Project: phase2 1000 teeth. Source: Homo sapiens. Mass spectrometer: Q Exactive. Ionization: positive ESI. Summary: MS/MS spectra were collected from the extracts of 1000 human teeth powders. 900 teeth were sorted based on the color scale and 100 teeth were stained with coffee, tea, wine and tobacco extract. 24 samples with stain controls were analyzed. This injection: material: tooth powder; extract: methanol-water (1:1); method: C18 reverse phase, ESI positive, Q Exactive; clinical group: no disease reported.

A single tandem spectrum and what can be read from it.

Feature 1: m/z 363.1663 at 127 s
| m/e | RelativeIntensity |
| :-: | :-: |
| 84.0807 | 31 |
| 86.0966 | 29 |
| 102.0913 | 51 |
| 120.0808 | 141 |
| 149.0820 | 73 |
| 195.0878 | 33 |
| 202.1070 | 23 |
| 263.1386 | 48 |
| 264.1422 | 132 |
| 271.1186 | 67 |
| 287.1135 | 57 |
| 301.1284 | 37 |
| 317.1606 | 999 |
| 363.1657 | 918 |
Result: Mass differences fit CH2O2 to 317.1606. Formula candidates: C17H23N4O5+ 0.56. If right, neutral C17H22N4O5, [M+H]+. If C17H23N4O5+: fragments: 317.1606 C16H21N4O3+, 287.1135 C14H15N4O3+, 271.1186 C14H15N4O2+, 263.1386 C14H19N2O3+, 149.0820 C7H9N4+, 120.0808 C8H10N+, 102.0913 C5H12NO+. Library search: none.
